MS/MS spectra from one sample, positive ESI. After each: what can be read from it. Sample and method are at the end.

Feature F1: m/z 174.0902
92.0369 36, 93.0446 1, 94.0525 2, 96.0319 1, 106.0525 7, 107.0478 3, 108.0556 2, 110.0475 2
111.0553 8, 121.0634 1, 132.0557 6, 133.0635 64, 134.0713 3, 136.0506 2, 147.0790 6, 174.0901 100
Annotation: Mass differences fit HCN to 147.0790. Fragments with one fitting formula: 132.0557 C7H6N3+. Elutes at 376 s.

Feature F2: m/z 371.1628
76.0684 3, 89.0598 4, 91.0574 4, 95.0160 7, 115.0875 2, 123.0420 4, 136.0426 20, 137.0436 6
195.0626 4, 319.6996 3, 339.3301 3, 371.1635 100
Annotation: Likely siloxane background ion. This scan alone may not settle the call. Elutes at 378 s.

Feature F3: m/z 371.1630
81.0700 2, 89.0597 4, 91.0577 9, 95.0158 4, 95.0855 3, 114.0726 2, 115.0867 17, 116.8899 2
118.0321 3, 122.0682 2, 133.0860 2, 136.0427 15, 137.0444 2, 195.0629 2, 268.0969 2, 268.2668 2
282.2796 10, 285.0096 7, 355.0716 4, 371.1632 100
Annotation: Likely siloxane background ion. This scan alone may not settle the call. Elutes at 373 s.

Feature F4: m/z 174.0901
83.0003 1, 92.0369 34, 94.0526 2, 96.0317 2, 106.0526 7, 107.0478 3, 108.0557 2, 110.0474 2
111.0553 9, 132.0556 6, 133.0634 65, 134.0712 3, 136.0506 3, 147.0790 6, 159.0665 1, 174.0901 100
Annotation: Fragments with one fitting formula: 132.0556 C7H6N3+. Elutes at 371 s.

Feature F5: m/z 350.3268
85.1014 26 C6H13+, 89.0598 88, 99.1167 3, 107.0705 6 C4H11O3+, 133.0860 19, 151.0966 100 C6H15O4+, 333.3007 16 C19H41O4+ (loss of NH3)
Annotation: Tentatively 2-[2-(2-tridecoxyethoxy)ethoxy]ethanol, CCCCCCCCCCCCCOCCOCCOCCO or a related isomer (C19H40O4, [M+NH4]+). Likely class: Organooxygen compounds. Elutes at 382 s.
Candidates for C19H40O4 [M+NH4]+, with the chance of each: 2-[2-(2-tridecoxyethoxy)ethoxy]ethanol, CCCCCCCCCCCCCOCCOCCOCCO, p=0.57; something else, p=0.43

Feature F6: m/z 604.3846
87.0442 35 C4H7O2+, 121.0648 16 C8H9O+, 163.0755 12 C10H11O2+, 177.1275 100 C12H17O+ from *Cc1cc(C)c(O)c(C(C)(C)C)c1, 207.1018 61 C12H15O3+, 219.1382 8 C14H19O2+ from *C(=O)CCc1cc(C)c(O)c(C(C)(C)C)c1, 263.1644 65 C16H23O3+ from *CCOC(=O)CCc1cc(C)c(O)c(C(C)(C)C)c1, 475.2325 3
Annotation: [M+NH4]+ of C34H50O8, probably Cc1cc(CCC(=O)OCCOCCOCCOC(=O)CCc2cc(C)c(O)c(C(C)(C)C)c2)cc(C(C)(C)C)c1O. Likely class: Benzene and substituted derivatives. Elutes at 373 s.
Candidates for C34H50O8 [M+NH4]+, with the chance of each: Cc1cc(CCC(=O)OCCOCCOCCOC(=O)CCc2cc(C)c(O)c(C(C)(C)C)c2)cc(C(C)(C)C)c1O, p=0.85; something else, p=0.15

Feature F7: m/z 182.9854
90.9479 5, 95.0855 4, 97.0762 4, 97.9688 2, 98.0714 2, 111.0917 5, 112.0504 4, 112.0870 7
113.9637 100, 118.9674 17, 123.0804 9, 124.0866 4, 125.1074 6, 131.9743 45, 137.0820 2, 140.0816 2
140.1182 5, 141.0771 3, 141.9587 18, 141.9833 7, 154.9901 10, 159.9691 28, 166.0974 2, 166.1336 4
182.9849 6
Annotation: Likely inorganic or metal-containing ion. This scan alone may not settle the call. Elutes at 382 s.

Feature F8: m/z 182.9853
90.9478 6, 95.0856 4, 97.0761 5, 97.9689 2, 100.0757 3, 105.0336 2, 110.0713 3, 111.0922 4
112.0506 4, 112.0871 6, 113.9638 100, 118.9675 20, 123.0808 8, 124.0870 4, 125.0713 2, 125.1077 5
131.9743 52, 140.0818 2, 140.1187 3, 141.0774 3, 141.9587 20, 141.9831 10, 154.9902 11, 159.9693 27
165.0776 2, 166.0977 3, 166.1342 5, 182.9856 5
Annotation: Likely inorganic or metal-containing ion. This scan alone may not settle the call. Elutes at 372 s.

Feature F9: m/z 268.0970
81.0705 1 C6H9+, 89.0597 1, 125.9176 1, 138.0861 1, 174.1118 1, 184.1125 5 C13H14N+ (loss of C3O3), 186.0779 2, 195.1233 2
200.0918 1, 212.1073 13 C14H14NO+ (loss of C2O2), 227.1041 4, 240.1017 1 C15H14NO2+ (loss of CO), 268.0970 100 C16H14NO3+ (precursor)
Annotation: Composition C16H14NO3+; not identified further. Likely class: Coumarins and derivatives. Elutes at 374 s.
Candidates for C16H15NO4 [M+H-H2O]+, with the chance of each: Coumarin 343, O=C(O)c1cc2cc3c4c(c2oc1=O)CCCN4CCC3, p=0.30; something else, p=0.70

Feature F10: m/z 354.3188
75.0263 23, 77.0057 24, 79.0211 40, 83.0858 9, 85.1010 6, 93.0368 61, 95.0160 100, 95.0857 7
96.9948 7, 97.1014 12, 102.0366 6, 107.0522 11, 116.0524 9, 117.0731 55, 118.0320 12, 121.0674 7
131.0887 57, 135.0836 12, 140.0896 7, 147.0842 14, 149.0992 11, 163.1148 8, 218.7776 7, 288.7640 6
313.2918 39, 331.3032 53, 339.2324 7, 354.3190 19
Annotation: Fragments with one fitting formula: 97.1014 C7H13+, 95.0857 C7H11+, 85.1010 C6H13+, 83.0858 C6H11+. Elutes at 383 s.

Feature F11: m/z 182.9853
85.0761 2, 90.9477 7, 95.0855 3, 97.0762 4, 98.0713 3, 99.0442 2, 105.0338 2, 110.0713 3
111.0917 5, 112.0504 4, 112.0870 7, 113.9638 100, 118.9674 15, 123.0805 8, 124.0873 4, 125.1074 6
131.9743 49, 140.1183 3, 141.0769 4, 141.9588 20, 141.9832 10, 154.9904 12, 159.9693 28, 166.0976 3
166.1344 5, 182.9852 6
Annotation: Likely inorganic or metal-containing ion. This scan alone may not settle the call. Elutes at 377 s.

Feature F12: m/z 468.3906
76.8792 3, 80.1011 3, 81.0700 3, 85.1014 11 C6H13+, 89.0598 100, 130.0862 4, 133.0860 74, 172.9539 3
177.1121 24, 195.1222 5 C8H19O5+, 209.2147 3, 239.1467 4, 274.7455 4, 283.1756 65 C12H27O7+, 381.9352 4, 451.3618 11 C24H51O7+ (loss of NH3)
Annotation: Ion C24H54NO7+, likely [M+NH4]+ of C24H50O7; structure open. Likely class: Organooxygen compounds. Elutes at 369 s.
Candidates for C24H50O7 [M+NH4]+, with the chance of each: Hexaethylene glycol monododecyl ether, CCCCCCCCCCCCOCCOCCOCCOCCOCCOCCO, p=0.38; CCCCCCCCCCC(C)OCCOCCOCCOCCOCCOCCO (in silico), p=0.05; something else, p=0.57

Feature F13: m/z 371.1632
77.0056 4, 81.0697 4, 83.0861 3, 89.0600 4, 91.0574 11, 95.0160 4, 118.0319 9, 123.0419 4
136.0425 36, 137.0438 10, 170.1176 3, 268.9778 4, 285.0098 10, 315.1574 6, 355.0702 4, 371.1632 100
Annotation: Candidate ion formulas, none certain: C17H27N2O5S+, score 0.10. Fragments with one fitting formula: 170.1176 C9H16NO2+, 89.0600 C4H9O2+, 83.0861 C6H11+, 81.0697 C6H9+. Elutes at 383 s.

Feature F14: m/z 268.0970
83.0856 1, 85.1016 1, 89.0596 1, 95.0856 1, 96.0890 1, 109.1015 1, 133.0860 1, 172.1221 1
184.1120 6 C13H14N+ (loss of C3O3), 185.0072 1, 186.0787 1, 191.1769 1, 195.1229 2, 200.0930 1, 212.1071 12 C14H14NO+ (loss of C2O2), 223.1175 1
227.1036 1, 253.1596 1, 268.0970 100 C16H14NO3+ (precursor)
Annotation: Composition C16H14NO3+; not identified further. Likely class: Coumarins and derivatives. Elutes at 368 s.
Candidates for C16H15NO4 [M+H-H2O]+, with the chance of each: Coumarin 343, O=C(O)c1cc2cc3c4c(c2oc1=O)CCCN4CCC3, p=0.30; something else, p=0.70

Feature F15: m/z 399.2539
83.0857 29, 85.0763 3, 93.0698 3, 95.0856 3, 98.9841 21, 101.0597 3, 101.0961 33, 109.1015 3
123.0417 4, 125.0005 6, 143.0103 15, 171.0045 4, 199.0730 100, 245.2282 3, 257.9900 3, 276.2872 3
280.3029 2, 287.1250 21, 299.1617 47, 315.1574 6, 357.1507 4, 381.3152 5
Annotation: Fragments with one fitting formula: 101.0961 C6H13O+, 83.0857 C6H11+. Elutes at 368 s.

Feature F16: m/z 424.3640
83.0856 6 C6H11+, 85.1014 21 C6H13+, 87.0443 5 C4H7O2+, 89.0598 100, 97.0644 5 C6H9O+, 97.1012 8 C7H13+, 101.0600 4, 130.0853 3
133.0860 73, 137.1356 4, 149.0237 7, 151.0965 7 C6H15O4+, 176.0381 3, 177.1125 14, 187.1106 4, 195.1227 7 C8H19O5+
239.1488 75 C10H23O6+, 273.2683 3, 383.2099 5, 407.3396 20
Annotation: Likely Laureth-5, CCCCCCCCCCCCOCCOCCOCCOCCOCCO or a close isomer (C22H46O6, [M+NH4]+). Likely class: Organooxygen compounds. Elutes at 370 s.
Candidates for C22H46O6 [M+NH4]+, with the chance of each: Laureth-5, CCCCCCCCCCCCOCCOCCOCCOCCOCCO, p=0.80; something else, p=0.20

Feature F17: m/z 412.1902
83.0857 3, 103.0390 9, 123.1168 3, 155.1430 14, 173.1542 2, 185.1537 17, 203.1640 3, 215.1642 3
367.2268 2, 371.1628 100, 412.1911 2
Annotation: Candidate ion formulas, none certain: C27H26NO3+, score 0.51. Top candidate: [M+H]+ of C27H25NO3. Assuming C27H26NO3+: main product ions: 371.1628 C25H23O3+, 103.0390 C4H7O3+. Elutes at 380 s.

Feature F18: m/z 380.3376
85.1013 25 C6H13+, 89.0598 89, 97.0648 3, 97.1015 3, 99.0805 3, 99.1172 3, 101.0600 2, 107.0704 10 C4H11O3+
133.0861 43, 149.0236 6, 150.0261 3, 151.0970 8 C6H15O4+, 155.9684 2, 177.1124 10, 195.1228 100 C8H19O5+, 363.3112 33 C20H43O5+ (loss of NH3)
Annotation: Likely 3,6,9,12-Tetraoxatetracosan-1-ol, CCCCCCCCCCCCOCCOCCOCCOCCO or a close isomer (C20H42O5, [M+NH4]+). Likely class: Organooxygen compounds. Elutes at 370 s.
Candidates for C20H42O5 [M+NH4]+, with the chance of each: 3,6,9,12-Tetraoxatetracosan-1-ol, CCCCCCCCCCCCOCCOCCOCCOCCO, p=0.83; 2-[2-[2-[2-(3-methylundecoxy)ethoxy]ethoxy]ethoxy]ethanol, CCCCCCCCC(C)CCOCCOCCOCCOCCO, p=0.06; something else, p=0.11

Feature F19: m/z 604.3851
87.0441 35 C4H7O2+, 121.0648 17 C8H9O+, 163.0754 12 C10H11O2+, 177.1274 100 C12H17O+ from *Cc1cc(C)c(O)c(C(C)(C)C)c1, 207.1016 56 C12H15O3+, 219.1381 8 C14H19O2+ from *C(=O)CCc1cc(C)c(O)c(C(C)(C)C)c1, 263.1642 62 C16H23O3+ from *CCOC(=O)CCc1cc(C)c(O)c(C(C)(C)C)c1, 475.2321 2
Annotation: [M+NH4]+ of C34H50O8, probably Cc1cc(CCC(=O)OCCOCCOCCOC(=O)CCc2cc(C)c(O)c(C(C)(C)C)c2)cc(C(C)(C)C)c1O. Likely class: Benzene and substituted derivatives. Elutes at 379 s.
Candidates for C34H50O8 [M+NH4]+, with the chance of each: Cc1cc(CCC(=O)OCCOCCOCCOC(=O)CCc2cc(C)c(O)c(C(C)(C)C)c2)cc(C(C)(C)C)c1O, p=0.85; something else, p=0.15

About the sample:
Instrument: Q Exactive
Run type: pooled QC
Dataset: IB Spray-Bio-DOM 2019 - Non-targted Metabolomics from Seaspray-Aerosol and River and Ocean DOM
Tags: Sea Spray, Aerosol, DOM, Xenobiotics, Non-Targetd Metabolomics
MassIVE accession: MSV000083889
